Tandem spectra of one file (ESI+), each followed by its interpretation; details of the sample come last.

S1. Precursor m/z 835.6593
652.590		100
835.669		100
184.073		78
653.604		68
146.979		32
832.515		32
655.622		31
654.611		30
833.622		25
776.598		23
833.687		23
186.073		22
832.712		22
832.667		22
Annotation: Best ion formula, uncertain: C47H93N2NaO6P+. Another ion of the same compound would help confirm this. (p = 0.61). Eluted at 12.8 min.
Annotated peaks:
  m/z 776.598 C44H84NNaO6P+ (loss of C3H9N)
  m/z 835.669 C47H93N2NaO6P+ (precursor)

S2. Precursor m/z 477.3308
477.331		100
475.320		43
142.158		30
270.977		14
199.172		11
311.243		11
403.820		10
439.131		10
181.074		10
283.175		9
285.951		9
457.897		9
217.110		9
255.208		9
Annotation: Fragments with one fitting formula: 142.158 C9H20N+. Eluted at 12.8 min.

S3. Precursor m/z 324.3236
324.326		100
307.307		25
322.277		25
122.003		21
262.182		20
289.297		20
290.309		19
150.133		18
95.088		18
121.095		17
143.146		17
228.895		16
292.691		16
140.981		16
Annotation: Best ion formula, uncertain: C21H42NO+. This scan alone may not settle the call. Much of the strong signal is not assigned to this ion. Eluted at 13.0 min.

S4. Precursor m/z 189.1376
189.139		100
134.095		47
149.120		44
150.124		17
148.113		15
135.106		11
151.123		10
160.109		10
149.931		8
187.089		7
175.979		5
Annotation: Best ion formula, uncertain: C12H17N2+. This scan alone may not settle the call. (p = 0.89). Eluted at 13.0 min.
Annotated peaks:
  m/z 134.095 C9H12N+ (loss of C3H5N)
  m/z 148.113 C10H14N+ (loss of C2H3N)
  m/z 189.139 C12H17N2+ (precursor)

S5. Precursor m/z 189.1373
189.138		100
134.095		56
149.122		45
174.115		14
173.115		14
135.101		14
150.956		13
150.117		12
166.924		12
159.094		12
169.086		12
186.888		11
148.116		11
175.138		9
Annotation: The ion is C12H17N2+. This scan alone may not settle the call. Eluted at 13.1 min.

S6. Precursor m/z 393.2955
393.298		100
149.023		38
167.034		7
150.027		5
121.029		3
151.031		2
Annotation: Likely formula C22H42O4 ([M+Na]+, ion C22H42NaO4+). Eluted at 13.3 min.

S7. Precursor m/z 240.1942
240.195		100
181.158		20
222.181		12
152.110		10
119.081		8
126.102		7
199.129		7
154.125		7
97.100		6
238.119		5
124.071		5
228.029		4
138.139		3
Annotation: Best ion formula, uncertain: C14H26NO2+. This scan alone may not settle the call. Eluted at 13.4 min.

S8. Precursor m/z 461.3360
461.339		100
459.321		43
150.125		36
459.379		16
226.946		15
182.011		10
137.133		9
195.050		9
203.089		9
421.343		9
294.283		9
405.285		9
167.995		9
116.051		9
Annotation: Fragments with one fitting formula: 137.133 C10H17+. Eluted at 13.4 min.

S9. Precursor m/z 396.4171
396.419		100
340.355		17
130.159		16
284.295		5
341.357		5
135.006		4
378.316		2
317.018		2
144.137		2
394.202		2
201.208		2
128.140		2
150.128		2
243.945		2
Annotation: Best ion formula, uncertain: C26H54NO+. This scan alone may not settle the call. (p = 0.81). Eluted at 13.5 min.
Annotated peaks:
  m/z 130.159 C8H20N+
  m/z 144.137 C8H18NO+
  m/z 284.295 C18H38NO+
  m/z 340.355 C22H46NO+ (loss of C4H8)
  m/z 396.419 C26H54NO+ (precursor)
Candidates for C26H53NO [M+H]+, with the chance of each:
  N,N-dibutyloctadecanamide, CCCCCCCCCCCCCCCCCC(=O)N(CCCC)CCCC, p=0.14
  something else, p=0.86

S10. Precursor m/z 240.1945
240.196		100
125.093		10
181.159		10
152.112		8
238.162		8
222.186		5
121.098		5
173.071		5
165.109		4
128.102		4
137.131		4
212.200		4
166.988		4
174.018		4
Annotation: Best ion formula, uncertain: C14H26NO2+. This scan alone may not settle the call. Eluted at 13.9 min.

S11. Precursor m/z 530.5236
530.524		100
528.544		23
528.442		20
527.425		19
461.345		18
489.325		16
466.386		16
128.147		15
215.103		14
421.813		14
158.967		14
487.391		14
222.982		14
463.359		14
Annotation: Best ion formula, uncertain: C34H69NNaO+. Another ion of the same compound would help confirm this. Much of the strong signal is not assigned to this ion. Eluted at 13.9 min.

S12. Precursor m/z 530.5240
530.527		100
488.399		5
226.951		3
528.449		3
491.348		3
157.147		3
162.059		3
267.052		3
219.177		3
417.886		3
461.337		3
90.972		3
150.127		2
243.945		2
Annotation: Best ion formula, uncertain: C34H69NNaO+. Another ion of the same compound would help confirm this. Eluted at 14.1 min.

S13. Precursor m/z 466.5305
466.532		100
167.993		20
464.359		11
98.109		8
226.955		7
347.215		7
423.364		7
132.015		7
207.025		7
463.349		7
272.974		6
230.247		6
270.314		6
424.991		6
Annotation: Best ion formula, uncertain: C32H68N+. This scan alone may not settle the call. Eluted at 14.2 min.

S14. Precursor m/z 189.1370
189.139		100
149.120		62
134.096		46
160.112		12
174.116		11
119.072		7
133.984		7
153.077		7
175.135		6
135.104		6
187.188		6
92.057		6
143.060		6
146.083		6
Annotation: The ion is C12H17N2+. This scan alone may not settle the call. (p = 0.94). Eluted at 14.2 min.
Annotated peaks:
  m/z 134.096 C9H12N+ (loss of C3H5N)
  m/z 160.112 C11H14N+ (loss of CH3N)
  m/z 189.139 C12H17N2+ (precursor)

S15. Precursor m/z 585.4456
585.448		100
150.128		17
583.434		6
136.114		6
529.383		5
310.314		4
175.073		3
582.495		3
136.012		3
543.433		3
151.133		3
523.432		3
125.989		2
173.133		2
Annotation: Mass differences fit C2H2O to 543.433, C4H8 to 529.383. Fragments with one fitting formula: 150.128 C10H16N+. Eluted at 14.2 min.

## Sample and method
Organism: Actinomyces meyeri
MS platform: maXis
Run details: material: biofilm extract
Dataset: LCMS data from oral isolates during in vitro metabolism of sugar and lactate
